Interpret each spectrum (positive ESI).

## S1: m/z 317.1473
strong (>30%): 317.1477 [C15H22N2NaO4+ (precursor)] 204.0636 [C9H11NNaO3+ loss of C6H11NO]
medium (5-30%): 86.0967 [C5H12N+] 70.0655 [C4H8N+] 199.1802
weak (<5%): 154.0843 [C6H13NNaO2+ loss of C9H9NO2] 110.0712 227.1765 84.0809 [C5H10N+] 158.0580 [C8H9NNaO+ loss of C7H13NO3] 313.2389
-> Tentatively H-Leu-Tyr-OH, CC(C)CC(N)C(=O)NC(Cc1ccc(O)cc1)C(=O)O or a related isomer (C15H22N2O4, [M+Na]+). Likely class: Carboxylic acids and derivatives. Observed at 2.0 min.
Possible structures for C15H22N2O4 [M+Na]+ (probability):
H-Leu-Tyr-OH, CC(C)CC(N)C(=O)NC(Cc1ccc(O)cc1)C(=O)O, p=0.16
Ile-Tyr, CCC(C)C(N)C(=O)NC(Cc1ccc(O)cc1)C(=O)O, p=0.16
H-Tyr-Leu-OH, CC(C)CC(NC(=O)C(N)Cc1ccc(O)cc1)C(=O)O, p=0.10
H-Tyr-Ile-OH, CCC(C)C(NC(=O)C(N)Cc1ccc(O)cc1)C(=O)O, p=0.05
none of these, p=0.53

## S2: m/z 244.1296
strong (>30%): 70.0655 [C4H8N+ loss of C6H10N2O4] 147.0766 [C5H11N2O3+ loss of C5H7NO] 244.1294 [C10H18N3O4+ (precursor)]
medium (5-30%): 102.0916 [C5H12NO+ loss of C5H6N2O3] 130.0500 [C5H8NO3+ loss of C5H10N2O] 123.1169 [C9H15+ loss of CH3N3O4] 227.1031 [C10H15N2O4+ loss of NH3]
weak (<5%): 84.0448 84.0811 62.0605
-> Likely Pro-Gln, NC(=O)CCC(NC(=O)C1CCCN1)C(=O)O or a close isomer (C10H17N3O4, [M+H]+). Observed at 1.9 min.
Possible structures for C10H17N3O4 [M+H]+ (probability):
Pro-Gln, NC(=O)CCC(NC(=O)C1CCCN1)C(=O)O, p=0.82
none of these, p=0.18

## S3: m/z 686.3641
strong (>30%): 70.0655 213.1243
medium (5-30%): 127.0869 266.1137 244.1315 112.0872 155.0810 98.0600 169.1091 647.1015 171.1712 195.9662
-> By mass alone: 127.0869 C6H11N2O+, 112.0872 C5H10N3+, 70.0655 C4H8N+. Observed at 2.0 min.

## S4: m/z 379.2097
strong (>30%): 232.1407 [C8H18N5O3+ loss of C9H9NO] 379.2091 [C17H27N6O4+ (precursor)] 197.1035 [C8H13N4O2+ loss of C9H14N2O2] 70.0655 [C4H8N+]
medium (5-30%): 140.0820 [C6H10N3O+] 120.0810 [C8H10N+] 115.0868 [C5H11N2O+] 214.1300 [C8H16N5O2+ loss of C9H11NO2] 215.1144 [C8H15N4O3+ loss of C9H12N2O] 305.1603 [C15H21N4O3+ loss of C2H6N2O] 166.0865 [C9H12NO2+] 112.0870 [C5H10N3+] 172.1084 [C7H14N3O2+] 158.0927 [C6H12N3O2+] 100.0507 [C3H6N3O+] 113.0711 [C5H9N2O+] 155.0818 [C7H11N2O2+] 173.0925 [C7H13N2O3+] 116.0707 [C5H10NO2+] 152.0820 [C7H10N3O+] 75.0556 [C2H7N2O+] 127.0867 [C6H11N2O+]
-> Likely Gly-Arg-Phe, NCC(=O)NC(CCCN=C(N)N)C(=O)NC(Cc1ccccc1)C(=O)O or a close isomer (C17H26N6O4, [M+H]+). Likely class: Polypeptides. Observed at 2.1 min.
Possible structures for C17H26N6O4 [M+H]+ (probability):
Gly-Arg-Phe, NCC(=O)NC(CCCN=C(N)N)C(=O)NC(Cc1ccccc1)C(=O)O, p=0.72
none of these, p=0.28

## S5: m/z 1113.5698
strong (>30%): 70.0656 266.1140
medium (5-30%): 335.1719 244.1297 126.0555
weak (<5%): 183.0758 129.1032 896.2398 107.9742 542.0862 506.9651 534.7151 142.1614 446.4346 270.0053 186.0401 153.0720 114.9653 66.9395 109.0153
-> By mass alone: 126.0555 C6H8NO2+, 70.0656 C4H8N+. Observed at 2.0 min.

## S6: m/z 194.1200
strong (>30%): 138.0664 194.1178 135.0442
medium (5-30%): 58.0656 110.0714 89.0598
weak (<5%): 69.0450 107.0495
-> By mass alone: 89.0598 C4H9O2+, 58.0656 C3H8N+. Observed at 1.9 min.

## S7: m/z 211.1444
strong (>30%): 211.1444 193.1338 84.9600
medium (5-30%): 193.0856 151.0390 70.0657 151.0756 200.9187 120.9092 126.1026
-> Ion C11H19N2O2+, likely [M+H]+ of C11H18N2O2; structure open. Observed at 1.7 min.

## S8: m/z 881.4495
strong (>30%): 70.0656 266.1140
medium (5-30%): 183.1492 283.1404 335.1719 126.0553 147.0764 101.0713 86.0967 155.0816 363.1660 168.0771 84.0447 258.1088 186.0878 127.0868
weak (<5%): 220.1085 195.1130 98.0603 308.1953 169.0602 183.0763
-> By mass alone: 168.0771 C7H10N3O2+, 155.0816 C7H11N2O2+, 147.0764 C5H11N2O3+, 127.0868 C6H11N2O+, 126.0553 C6H8NO2+, 101.0713 C4H9N2O+, 86.0967 C5H12N+, 84.0447 C4H6NO+, 70.0656 C4H8N+. Observed at 2.1 min.

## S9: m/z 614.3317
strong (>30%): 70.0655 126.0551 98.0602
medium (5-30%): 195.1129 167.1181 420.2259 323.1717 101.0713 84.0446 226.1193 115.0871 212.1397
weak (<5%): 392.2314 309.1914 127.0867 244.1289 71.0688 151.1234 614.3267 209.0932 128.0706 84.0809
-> By mass alone: 167.1181 C9H15N2O+, 126.0551 C6H8NO2+, 115.0871 C5H11N2O+, 101.0713 C4H9N2O+, 98.0602 C5H8NO+, 84.0446 C4H6NO+, 70.0655 C4H8N+. Observed at 2.1 min.

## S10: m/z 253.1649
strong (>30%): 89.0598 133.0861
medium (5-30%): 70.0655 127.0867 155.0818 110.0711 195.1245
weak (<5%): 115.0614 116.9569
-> By mass alone: 155.0818 C7H11N2O2+, 133.0861 C6H13O3+, 127.0867 C6H11N2O+, 110.0711 C5H8N3+, 89.0598 C4H9O2+, 70.0655 C4H8N+. Observed at 1.8 min.

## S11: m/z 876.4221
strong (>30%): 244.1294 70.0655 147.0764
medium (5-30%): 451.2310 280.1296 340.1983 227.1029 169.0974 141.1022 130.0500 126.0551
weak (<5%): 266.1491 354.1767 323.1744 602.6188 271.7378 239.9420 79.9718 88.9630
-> By mass alone: 169.0974 C8H13N2O2+, 147.0764 C5H11N2O3+, 130.0500 C5H8NO3+, 126.0551 C6H8NO2+, 70.0655 C4H8N+. Observed at 2.0 min.

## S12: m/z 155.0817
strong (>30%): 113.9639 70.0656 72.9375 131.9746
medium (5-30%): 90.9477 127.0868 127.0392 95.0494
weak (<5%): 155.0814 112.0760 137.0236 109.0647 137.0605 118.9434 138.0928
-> The ion is C7H11N2O2+. Some main peaks are unassigned, so the spectrum may be mixed. Observed at 1.8 min.

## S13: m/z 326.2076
strong (>30%): 70.0656 [C4H8N+] 229.1547 [C11H21N2O3+ loss of C5H7NO] 326.2070 [C16H28N3O4+ (precursor)]
medium (5-30%): 98.0599 [C5H8NO+]
weak (<5%): 126.0553 [C6H8NO2+] 294.9898 91.9158 78.0284 110.0714 216.2316 103.0212 73.0378 66.0821
-> Tentatively Pro-Pro-Ile, CCC(C)C(NC(=O)C1CCCN1C(=O)C1CCCN1)C(=O)O or a related isomer (C16H27N3O4, [M+H]+). Observed at 1.9 min.
Possible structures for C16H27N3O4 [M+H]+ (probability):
Pro-Pro-Ile, CCC(C)C(NC(=O)C1CCCN1C(=O)C1CCCN1)C(=O)O, p=0.08
Pro-Pro-Leu, CC(C)CC(NC(=O)C1CCCN1C(=O)C1CCCN1)C(=O)O, p=0.08
none of these, p=0.84

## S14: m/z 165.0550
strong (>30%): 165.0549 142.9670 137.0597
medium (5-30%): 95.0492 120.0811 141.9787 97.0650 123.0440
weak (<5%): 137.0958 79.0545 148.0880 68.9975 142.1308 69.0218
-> Mass differences fit CO to 137.0597, C2H2O to 123.0440. By mass alone: 95.0492 C6H7O+, 79.0545 C6H7+. Observed at 1.7 min.

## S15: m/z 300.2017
strong (>30%): 89.0599 [C4H9O2+] 133.0860 [C6H13O3+ loss of C6H17NO4] 283.1763 [C12H27O7+ loss of NH3]
medium (5-30%): 177.1126 70.0655 120.1515
weak (<5%): 146.8183
-> [M+NH4]+ of C12H26O7; best candidate, uncertain: Hexaethylene glycol, OCCOCCOCCOCCOCCOCCO. Observed at 1.7 min.
Possible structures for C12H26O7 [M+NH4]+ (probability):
Hexaethylene glycol, OCCOCCOCCOCCOCCOCCO, p=0.61
none of these, p=0.39

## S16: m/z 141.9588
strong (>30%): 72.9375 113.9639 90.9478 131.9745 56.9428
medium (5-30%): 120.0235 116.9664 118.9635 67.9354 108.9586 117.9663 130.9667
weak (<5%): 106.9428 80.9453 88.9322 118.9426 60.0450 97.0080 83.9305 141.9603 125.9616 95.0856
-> Likely inorganic or metal-containing ion. Observed at 1.9 min.

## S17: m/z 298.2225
strong (>30%): 89.0600 [C4H9O2+] 253.1651 [C11H25O6+ loss of C2H7N] 133.0860 [C6H13O3+ loss of C7H19NO3] 70.0655
medium (5-30%): 177.1122 147.1022 [C7H15O3+ loss of C6H17NO3] 87.0444 [C4H7O2+] 136.0764 137.0792 151.0972 [C6H15O4+ loss of C7H17NO2] 86.0967 84.0445 195.1235 [C8H19O5+ loss of C5H13NO] 59.0497 [C3H7O+]
weak (<5%): 138.0812 103.0758 [C5H11O2+ loss of C8H21NO4] 103.0393 [C4H7O3+ loss of C9H25NO3] 84.9602 284.1173 152.1004 127.8728 142.1805
-> Tentative composition C13H32NO6+. Observed at 1.9 min.

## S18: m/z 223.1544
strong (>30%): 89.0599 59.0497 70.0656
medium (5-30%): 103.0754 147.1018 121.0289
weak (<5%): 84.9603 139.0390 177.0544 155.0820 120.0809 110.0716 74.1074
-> By mass alone: 147.1018 C7H15O3+, 103.0754 C5H11O2+, 89.0599 C4H9O2+, 70.0656 C4H8N+, 59.0497 C3H7O+. Observed at 2.0 min.

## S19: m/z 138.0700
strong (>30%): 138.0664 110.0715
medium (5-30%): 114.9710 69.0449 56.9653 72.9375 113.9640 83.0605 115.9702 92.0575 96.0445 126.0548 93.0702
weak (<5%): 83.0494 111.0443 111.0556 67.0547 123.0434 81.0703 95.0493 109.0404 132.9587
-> No confident match or formula. Observed at 2.0 min.

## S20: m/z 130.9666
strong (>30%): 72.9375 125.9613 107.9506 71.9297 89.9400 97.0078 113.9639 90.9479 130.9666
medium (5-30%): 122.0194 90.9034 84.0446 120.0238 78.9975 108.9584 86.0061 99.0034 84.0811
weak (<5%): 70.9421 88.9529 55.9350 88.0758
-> Reads as iron adduct ion (FeC2H5NO2+). Observed at 1.8 min.

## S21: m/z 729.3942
strong (>30%): 70.0656 [C4H8N+] 98.0602 [C5H8NO+] 226.1190 [C10H16N3O3+] 126.0551 [C6H8NO2+]
medium (5-30%): 195.1126 [C10H15N2O2+] 438.2359 [C20H32N5O6+] 341.1849 535.2847 115.0868 [C5H11N2O+] 227.1031 [C10H15N2O4+] 323.1722 244.1294 [C10H18N3O4+] 167.1184 [C9H15N2O+]
weak (<5%): 101.0713 [C4H9N2O+] 198.1242 [C9H16N3O2+] 84.0445 [C4H6NO+] 651.2427 116.0712 628.7621 332.3944 151.1238 275.8814
-> Ion C35H53N8O9+, likely [M+H]+ of C35H52N8O9; structure open. Likely class: Polypeptides. Observed at 2.2 min.
Possible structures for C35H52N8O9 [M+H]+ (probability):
NC(=O)CCC(NC(=O)C1CCCN1C(=O)C1CCCN1C(=O)C1CCCN1C(=O)C1CCCN1C(=O)C1CCCN1)C(=O)N1CCCC1C(=O)O (in silico), p=0.15
none of these, p=0.85

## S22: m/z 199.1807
strong (>30%): 86.0966 [C5H12N+ loss of C6H11NO] 74.0968 [C4H12N+ loss of C7H11NO] 176.9813
medium (5-30%): 199.1800 [C11H23N2O+ (precursor)] 100.0758 [C5H10NO+ loss of C6H13N] 181.0499 84.9600 194.9922 156.9570
weak (<5%): 75.0783 69.9323 175.0842 68.1005 58.0653 [C3H8N+ loss of C8H15NO]
-> The ion is C11H23N2O+. This scan alone may not settle the call. Observed at 1.8 min.

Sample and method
Sample origin: Homo sapiens
Instrument: Q Exactive
Preparation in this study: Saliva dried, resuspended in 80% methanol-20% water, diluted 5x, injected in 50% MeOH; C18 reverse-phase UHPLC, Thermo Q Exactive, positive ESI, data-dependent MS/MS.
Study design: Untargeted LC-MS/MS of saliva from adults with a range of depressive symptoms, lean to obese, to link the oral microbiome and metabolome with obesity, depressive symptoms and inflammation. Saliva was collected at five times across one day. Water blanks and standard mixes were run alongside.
Sample metadata: extract: 80% methanol; material: saliva; time: 19:00 h
Study: SEED - Saliva Dataset
